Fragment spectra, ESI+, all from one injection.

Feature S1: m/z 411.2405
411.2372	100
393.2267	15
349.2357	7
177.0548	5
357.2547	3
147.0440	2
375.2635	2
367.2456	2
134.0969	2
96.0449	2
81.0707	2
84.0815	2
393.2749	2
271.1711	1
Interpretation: Mass differences fit HCl to 375.2635. Fragments with one fitting formula: 134.0969 C9H12N+, 96.0449 C5H6NO+, 84.0815 C5H10N+, 81.0707 C6H9+. Eluted at 327 s.

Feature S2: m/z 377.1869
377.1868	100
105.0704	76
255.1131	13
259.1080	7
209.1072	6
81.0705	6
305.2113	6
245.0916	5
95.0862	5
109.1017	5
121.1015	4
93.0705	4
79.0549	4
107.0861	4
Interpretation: Formula candidates: C23H25N2O3+ 0.51. Top candidate: [M+H]+ of C23H24N2O3. Assuming C23H25N2O3+: fragment formulas: 259.1080 C14H15N2O3+, 255.1131 C15H15N2O2+, 245.0916 C13H13N2O3+, 209.1072 C14H13N2+, 121.1015 C9H13+, 109.1017 C8H13+, 107.0861 C8H11+, 105.0704 C8H9+, 95.0862 C7H11+, 93.0705 C7H9+, 81.0705 C6H9+, 79.0549 C6H7+. Eluted at 331 s.

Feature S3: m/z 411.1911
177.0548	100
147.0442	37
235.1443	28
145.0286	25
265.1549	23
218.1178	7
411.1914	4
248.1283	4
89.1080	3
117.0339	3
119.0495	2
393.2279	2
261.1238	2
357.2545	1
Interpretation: [M+H]+ of C23H26N2O5, probably COc1cc(C=CC(=O)NCCCCNC(=O)C=Cc2ccc(O)cc2)ccc1O. Class: Cinnamic acids and derivatives. Eluted at 319 s.
Peak formulas, by exact mass: 145.0286: C9H5O2+; 147.0442: C9H7O2+ coumaroyl acylium; 177.0548: C10H9O3+ feruloyl acylium; 218.1178: C13H16NO2+ (C10H11NO3 lost); 235.1443: C13H19N2O2+ (C10H8O3 lost); 265.1549: C14H21N2O3+ (C9H6O2 lost); 411.1914: C23H27N2O5+ (precursor)
Possible structures for C23H26N2O5 [M+H]+ (probability): COc1cc(C=CC(=O)NCCCCNC(=O)C=Cc2ccc(O)cc2)ccc1O, p=0.73; Coumaroyl feruloylputrescine, COc1cc(C=CC(=O)N(CCCCN)C(=O)C=Cc2ccc(O)cc2)ccc1O, p=0.04; none of these, p=0.23

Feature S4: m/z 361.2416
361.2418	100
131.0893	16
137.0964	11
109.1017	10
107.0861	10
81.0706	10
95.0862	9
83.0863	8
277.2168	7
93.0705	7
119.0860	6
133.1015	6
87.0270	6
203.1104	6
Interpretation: Fragments with one fitting formula: 133.1015 C10H13+, 119.0860 C9H11+, 109.1017 C8H13+, 107.0861 C8H11+, 95.0862 C7H11+, 93.0705 C7H9+, 83.0863 C6H11+, 81.0706 C6H9+. Eluted at 340 s.

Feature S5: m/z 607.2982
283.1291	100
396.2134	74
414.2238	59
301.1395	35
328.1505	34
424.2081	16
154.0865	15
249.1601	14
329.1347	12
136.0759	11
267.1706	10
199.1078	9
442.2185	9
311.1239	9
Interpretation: Formula candidates: C29H43N4O10+ 0.18. Eluted at 327 s.

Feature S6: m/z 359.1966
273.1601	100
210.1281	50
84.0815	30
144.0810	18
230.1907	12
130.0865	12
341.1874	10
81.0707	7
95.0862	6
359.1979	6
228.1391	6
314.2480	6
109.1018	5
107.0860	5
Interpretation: Best ion formula, uncertain: C20H27N2O4+. A better scan would help confirm this. Eluted at 333 s.
Peak formulas, by exact mass: 81.0707: C6H9+; 84.0815: C5H10N+; 95.0862: C7H11+; 107.0860: C8H11+; 109.1018: C8H13+; 130.0865: C6H12NO2+; 144.0810: C10H10N+; 210.1281: C15H16N+ (C5H11NO4 lost); 228.1391: C15H18NO+ (C5H9NO3 lost); 230.1907: C16H24N+ (C4H3NO4 lost); 273.1601: C16H21N2O2+ (C4H6O2 lost); 341.1874: C20H25N2O3+ (H2O lost); 359.1979: C20H27N2O4+ (precursor)

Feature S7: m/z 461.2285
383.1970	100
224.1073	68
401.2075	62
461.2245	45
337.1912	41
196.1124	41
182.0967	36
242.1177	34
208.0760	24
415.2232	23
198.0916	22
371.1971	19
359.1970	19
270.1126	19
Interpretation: Likely formula C24H32N2O7 ([M+H]+, ion C24H33N2O7+). Eluted at 336 s.
Peak formulas, by exact mass: 182.0967: C13H12N+; 196.1124: C14H14N+; 198.0916: C13H12NO+; 208.0760: C14H10NO+; 224.1073: C15H14NO+; 242.1177: C15H16NO2+; 270.1126: C16H16NO3+ (C8H17NO4 lost); 337.1912: C21H25N2O2+ (C3H8O5 lost); 359.1970: C20H27N2O4+ (C4H6O3 lost); 371.1971: C21H27N2O4+ (C3H6O3 lost); 383.1970: C22H27N2O4+ (C2H6O3 lost); 401.2075: C22H29N2O5+ (C2H4O2 lost); 415.2232: C23H31N2O5+ (CH2O2 lost); 461.2245: C24H33N2O7+ (precursor)

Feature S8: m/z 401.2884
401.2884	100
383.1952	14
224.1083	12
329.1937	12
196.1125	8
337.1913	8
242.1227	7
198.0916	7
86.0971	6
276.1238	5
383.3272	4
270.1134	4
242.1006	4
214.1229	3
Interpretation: Fragments with one fitting formula: 86.0971 C5H12N+. Eluted at 336 s.

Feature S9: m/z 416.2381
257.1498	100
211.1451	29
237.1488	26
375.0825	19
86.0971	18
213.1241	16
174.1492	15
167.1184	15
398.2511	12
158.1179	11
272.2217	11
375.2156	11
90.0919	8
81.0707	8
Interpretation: Fragments with one fitting formula: 167.1184 C9H15N2O+, 90.0919 C4H12NO+, 86.0971 C5H12N+, 81.0707 C6H9+. Eluted at 339 s.

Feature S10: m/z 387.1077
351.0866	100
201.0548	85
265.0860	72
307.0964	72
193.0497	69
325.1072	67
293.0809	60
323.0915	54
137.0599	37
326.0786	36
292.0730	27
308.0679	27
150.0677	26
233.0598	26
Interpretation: [M+H]+ of C20H18O8; a weak lead is DCA-CC, COc1cc(C2Oc3c(OC)cc(C=CC(=O)O)cc3C2C(=O)O)ccc1O or something close to it. Eluted at 333 s.
Peak formulas, by exact mass: 137.0599: C8H9O2+; 150.0677: C9H10O2+•; 193.0497: C10H9O4+ (C10H10O4 lost); 201.0548: C12H9O3+ (C8H10O5 lost); 233.0598: C16H9O2+ (C4H10O6 lost); 265.0860: C17H13O3+ (C3H6O5 lost); 292.0730: C18H12O4+•; 293.0809: C18H13O4+ (C2H6O4 lost); 307.0964: C19H15O4+ (CH4O4 lost); 308.0679: C18H12O5+•; 323.0915: C19H15O5+ (CH2O2 + H2O lost); 325.1072: C19H17O5+ (CH2O3 lost); 326.0786: C18H14O6+•; 351.0866: C20H15O6+ (2 H2O lost)
Possible structures for C20H18O8 [M+H]+ (probability): DCA-CC, COc1cc(C2Oc3c(OC)cc(C=CC(=O)O)cc3C2C(=O)O)ccc1O, p=0.15; COc1cc(C=C(C(=O)O)C(=Cc2ccc(O)c(OC)c2)C(=O)O)ccc1O, p=0.12; none of these, p=0.73

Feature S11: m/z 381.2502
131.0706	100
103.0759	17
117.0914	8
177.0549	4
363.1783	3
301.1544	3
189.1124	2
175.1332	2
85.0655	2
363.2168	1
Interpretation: Best ion formula, uncertain: C18H37O8+. Eluted at 328 s.
Peak formulas, by exact mass: 103.0759: C5H11O2+; 117.0914: C6H13O2+; 131.0706: C6H11O3+
Possible structures for C18H36O8 [M+H]+ (probability): CC(O)COC(C)COC(C)COC(C)COC(C)COC(C)C(=O)O (in silico), p=0.13; none of these, p=0.87

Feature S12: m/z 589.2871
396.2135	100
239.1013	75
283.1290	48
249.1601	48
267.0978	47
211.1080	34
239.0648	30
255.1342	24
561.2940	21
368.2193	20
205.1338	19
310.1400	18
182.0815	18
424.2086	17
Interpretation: Best ion formula, uncertain: C29H41N4O9+. Eluted at 339 s.
Peak formulas, by exact mass: 182.0815: C9H12NO3+; 205.1338: C12H17N2O+; 211.1080: C10H15N2O3+; 249.1601: C14H21N2O2+; 255.1342: C12H19N2O4+; 267.0978: C12H15N2O5+; 283.1290: C13H19N2O5+; 310.1400: C14H20N3O5+; 368.2193: C18H30N3O5+; 396.2135: C19H30N3O6+ (C10H11NO3 lost); 424.2086: C20H30N3O7+ (C9H11NO2 lost); 561.2940: C28H41N4O8+ (CO lost)

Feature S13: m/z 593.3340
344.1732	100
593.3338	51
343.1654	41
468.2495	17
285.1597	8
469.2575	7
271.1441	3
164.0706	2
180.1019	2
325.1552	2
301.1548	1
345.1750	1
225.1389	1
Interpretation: Likely formula C33H44N4O6 ([M+H]+, ion C33H45N4O6+). Class: Tetrapyrroles and derivatives. Eluted at 332 s.
Peak formulas, by exact mass: 285.1597: C17H21N2O2+; 343.1654: C19H23N2O4+; 344.1732: C19H24N2O4+•; 468.2495: C26H34N3O5+ (C7H11NO lost); 593.3338: C33H45N4O6+ (precursor)
Possible structures for C33H44N4O6 [M+H]+ (probability): CCC1=C(C)C(Cc2[nH]c(C=C3N=C(CC4NC(=O)C(C)C4CC)C(C)=C3CCC(=O)O)c(CCC(=O)O)c2C)NC1=O (in silico), p=0.16; none of these, p=0.84

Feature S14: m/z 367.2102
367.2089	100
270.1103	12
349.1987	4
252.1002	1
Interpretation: Ion formula C18H32NaO6+; adduct and structure open. This ion alone may not settle the call. Eluted at 317 s.

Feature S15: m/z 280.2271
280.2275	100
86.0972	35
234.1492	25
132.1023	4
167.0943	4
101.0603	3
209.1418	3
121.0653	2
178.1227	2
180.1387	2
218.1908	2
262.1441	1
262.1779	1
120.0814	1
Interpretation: Fragments with one fitting formula: 132.1023 C6H14NO2+, 121.0653 C8H9O+, 101.0603 C5H9O2+, 86.0972 C5H12N+. Eluted at 340 s.

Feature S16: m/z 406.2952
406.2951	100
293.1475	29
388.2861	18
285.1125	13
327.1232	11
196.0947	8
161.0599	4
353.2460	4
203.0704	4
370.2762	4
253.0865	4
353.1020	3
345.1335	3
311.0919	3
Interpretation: Best ion formula, uncertain: C24H40NO4+. Eluted at 322 s.

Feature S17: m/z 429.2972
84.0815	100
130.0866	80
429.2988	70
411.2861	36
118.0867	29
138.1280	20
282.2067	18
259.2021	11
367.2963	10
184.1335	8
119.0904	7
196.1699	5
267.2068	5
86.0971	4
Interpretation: Best ion formula, uncertain: C22H41N2O6+. This ion alone may not settle the call. Eluted at 339 s.
Peak formulas, by exact mass: 84.0815: C5H10N+; 86.0971: C5H12N+; 118.0867: C5H12NO2+; 130.0866: C6H12NO2+; 138.1280: C9H16N+; 184.1335: C10H18NO2+; 196.1699: C12H22NO+; 259.2021: C13H27N2O3+ (C9H14O3 lost); 267.2068: C15H27N2O2+ (C7H14O4 lost); 282.2067: C16H28NO3+ (C6H13NO3 lost); 367.2963: C21H39N2O3+ (CH2O3 lost); 411.2861: C22H39N2O5+ (H2O lost); 429.2988: C22H41N2O6+ (precursor)

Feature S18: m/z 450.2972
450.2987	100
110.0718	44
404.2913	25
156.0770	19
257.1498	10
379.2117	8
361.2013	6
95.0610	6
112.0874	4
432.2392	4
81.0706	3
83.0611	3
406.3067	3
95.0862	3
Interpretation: Likely formula C24H39N3O5 ([M+H]+, ion C24H40N3O5+). A better scan would help confirm this. Eluted at 340 s.
Peak formulas, by exact mass: 81.0706: C6H9+; 83.0611: C4H7N2+; 95.0610: C5H7N2+; 95.0862: C7H11+; 110.0718: C5H8N3+; 112.0874: C5H10N3+; 156.0770: C6H10N3O2+; 257.1498: C12H21N2O4+ (C12H19NO lost); 361.2013: C21H29O5+ (C3H11N3 lost); 379.2117: C19H29N3O5+•; 404.2913: C23H38N3O3+ (CH2O2 lost); 406.3067: C23H40N3O3+ (CO2 lost); 450.2987: C24H40N3O5+ (precursor)

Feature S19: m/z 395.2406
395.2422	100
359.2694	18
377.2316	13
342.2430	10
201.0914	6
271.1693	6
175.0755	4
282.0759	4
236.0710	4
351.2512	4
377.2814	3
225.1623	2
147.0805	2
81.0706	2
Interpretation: Likely formula C20H36O6 ([M+Na]+, ion C20H36NaO6+). Eluted at 326 s.

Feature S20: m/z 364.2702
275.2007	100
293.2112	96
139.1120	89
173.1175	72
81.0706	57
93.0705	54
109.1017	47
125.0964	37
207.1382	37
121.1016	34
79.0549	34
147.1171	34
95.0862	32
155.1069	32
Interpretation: Tentatively the lipid FA 18:1;O4 (C18H34O6, [M+NH4]+). Eluted at 323 s.
Peak formulas, by exact mass: 79.0549: C6H7+; 81.0706: C6H9+; 93.0705: C7H9+; 95.0862: C7H11+; 109.1017: C8H13+; 121.1016: C9H13+; 125.0964: C8H13O+; 139.1120: C9H15O+; 147.1171: C11H15+; 155.1069: C9H15O2+; 173.1175: C9H17O3+ (C9H21NO3 lost); 275.2007: C18H27O2+ (H11NO4 lost); 293.2112: C18H29O3+ (H9NO3 lost)

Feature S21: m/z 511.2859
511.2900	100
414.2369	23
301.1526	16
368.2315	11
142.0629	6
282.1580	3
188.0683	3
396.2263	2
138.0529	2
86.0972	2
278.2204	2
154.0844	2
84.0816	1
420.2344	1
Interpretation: Fragments with one fitting formula: 86.0972 C5H12N+, 84.0816 C5H10N+. Eluted at 335 s.

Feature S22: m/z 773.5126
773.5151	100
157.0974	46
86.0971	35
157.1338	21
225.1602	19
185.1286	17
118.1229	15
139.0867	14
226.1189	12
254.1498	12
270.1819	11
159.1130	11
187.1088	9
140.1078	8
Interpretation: Best ion formula, uncertain: C36H69N8O10+. Eluted at 331 s.
Peak formulas, by exact mass: 86.0971: C5H12N+; 118.1229: C6H16NO+; 139.0867: C7H11N2O+; 140.1078: C8H14NO+; 157.0974: C7H13N2O2+; 157.1338: C8H17N2O+; 159.1130: C7H15N2O2+; 185.1286: C9H17N2O2+; 187.1088: C8H15N2O3+; 225.1602: C12H21N2O2+; 226.1189: C10H16N3O3+; 254.1498: C12H20N3O3+; 270.1819: C13H24N3O3+; 773.5151: C36H69N8O10+ (precursor)

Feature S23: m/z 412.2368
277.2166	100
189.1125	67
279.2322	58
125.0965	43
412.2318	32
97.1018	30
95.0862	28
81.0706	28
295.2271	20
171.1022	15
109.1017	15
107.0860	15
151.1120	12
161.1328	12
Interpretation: Best ion formula, uncertain: C18H38NO7S+. Eluted at 324 s.
Peak formulas, by exact mass: 81.0706: C6H9+; 95.0862: C7H11+; 97.1018: C7H13+; 107.0860: C8H11+; 109.1017: C8H13+; 125.0965: C8H13O+; 151.1120: C10H15O+; 161.1328: C12H17+; 171.1022: C9H15O3+; 189.1125: C9H17O4+

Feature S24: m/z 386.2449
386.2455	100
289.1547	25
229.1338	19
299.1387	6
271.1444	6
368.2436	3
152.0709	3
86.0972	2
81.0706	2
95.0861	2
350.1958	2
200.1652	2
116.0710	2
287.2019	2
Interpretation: Formula candidates: C22H32N3O3+ 0.20. Fragments with one fitting formula: 116.0710 C5H10NO2+, 95.0861 C7H11+, 86.0972 C5H12N+, 81.0706 C6H9+. Eluted at 330 s.

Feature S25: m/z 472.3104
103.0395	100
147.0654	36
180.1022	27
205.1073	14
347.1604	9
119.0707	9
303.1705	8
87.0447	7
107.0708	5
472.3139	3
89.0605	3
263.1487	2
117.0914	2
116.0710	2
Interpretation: Best ion formula, uncertain: C21H46NO10+. Class: Carboxylic acids and derivatives. Eluted at 325 s.
Peak formulas, by exact mass: 87.0447: C4H7O2+; 103.0395: C4H7O3+; 107.0708: C4H11O3+; 119.0707: C5H11O3+; 147.0654: C6H11O4+; 180.1022: C10H14NO2+; 205.1073: C9H17O5+; 472.3139: C21H46NO10+ (precursor)

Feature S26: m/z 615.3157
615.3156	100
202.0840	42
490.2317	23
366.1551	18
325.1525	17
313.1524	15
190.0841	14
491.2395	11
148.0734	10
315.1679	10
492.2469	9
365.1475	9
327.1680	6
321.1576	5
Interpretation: [M+Na]+ of C33H44N4O6; best candidate, uncertain: Urobilinogen, CCC1=C(C)C(Cc2[nH]c(Cc3[nH]c(CC4NC(=O)C(C)=C4CC)c(C)c3CCC(=O)O)c(CCC(=O)O)c2C)NC1=O. Class: Tetrapyrroles and derivatives. Eluted at 332 s.
Peak formulas, by exact mass: 148.0734: C7H11NNaO+; 190.0841: C9H13NNaO2+; 202.0840: C10H13NNaO2+; 490.2317: C26H33N3NaO5+ (C7H11NO lost); 491.2395: C28H36NaO6+ (C5H8N4 lost); 492.2469: C26H35N3NaO5+ (C7H9NO lost); 615.3156: C33H44N4NaO6+ (precursor)
Possible structures for C33H44N4O6 [M+Na]+ (probability): Urobilinogen, CCC1=C(C)C(Cc2[nH]c(Cc3[nH]c(CC4NC(=O)C(C)=C4CC)c(C)c3CCC(=O)O)c(CCC(=O)O)c2C)NC1=O, p=0.64; CCC1=C(C)C(Cc2[nH]c(Cc3[nH]c(CC4NC(=O)C(CC)=C4C)c(C)c3CCC(=O)O)c(CCC(=O)O)c2C)NC1=O, p=0.04; none of these, p=0.32

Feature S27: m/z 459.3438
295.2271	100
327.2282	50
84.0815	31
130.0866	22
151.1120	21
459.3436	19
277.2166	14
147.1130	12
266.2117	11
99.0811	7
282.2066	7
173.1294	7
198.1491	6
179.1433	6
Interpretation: Best ion formula, uncertain: C24H47N2O6+. A better scan would help confirm this. Eluted at 316 s.
Peak formulas, by exact mass: 84.0815: C5H10N+; 99.0811: C6H11O+; 130.0866: C6H12NO2+; 147.1130: C6H15N2O2+; 151.1120: C10H15O+; 173.1294: C8H17N2O2+; 179.1433: C12H19O+; 198.1491: C11H20NO2+; 266.2117: C16H28NO2+ (C8H19NO4 lost); 282.2066: C16H28NO3+ (C8H19NO3 lost); 295.2271: C18H31O3+ (C6H16N2O3 lost); 327.2282: C17H31N2O4+ (C7H16O2 lost); 459.3436: C24H47N2O6+ (precursor)

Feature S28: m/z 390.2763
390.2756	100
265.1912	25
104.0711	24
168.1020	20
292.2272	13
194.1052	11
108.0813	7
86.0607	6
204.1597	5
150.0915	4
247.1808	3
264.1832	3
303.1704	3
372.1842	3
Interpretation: Formula candidates: C22H36N3O3+ 0.35. Fragments with one fitting formula: 108.0813 C7H10N+, 104.0711 C4H10NO2+, 86.0607 C4H8NO+. Eluted at 327 s.

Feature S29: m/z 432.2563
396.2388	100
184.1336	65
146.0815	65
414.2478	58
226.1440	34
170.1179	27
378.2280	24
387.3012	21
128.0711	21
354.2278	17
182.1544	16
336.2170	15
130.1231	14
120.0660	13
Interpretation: Best ion formula, uncertain: C19H39NNaO8+. This ion alone may not settle the call. Eluted at 323 s.
Peak formulas, by exact mass: 120.0660: C4H10NO3+; 128.0711: C6H10NO2+; 130.1231: C7H16NO+; 146.0815: C6H12NO3+; 170.1179: C9H16NO2+; 182.1544: C11H20NO+; 184.1336: C10H18NO2+; 226.1440: C12H20NO3+; 414.2478: C19H37NNaO7+ (H2O lost)

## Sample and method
Species: Mus musculus
Instrument: Q Exactive
Study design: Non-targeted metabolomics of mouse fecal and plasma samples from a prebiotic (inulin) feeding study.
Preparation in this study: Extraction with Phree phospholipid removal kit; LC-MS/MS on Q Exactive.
Extract: Phree phospholipid removal kit
Treatment: inulin prebiotic
Material: feces
Dataset: Plasma and Fecal Samples
MassIVE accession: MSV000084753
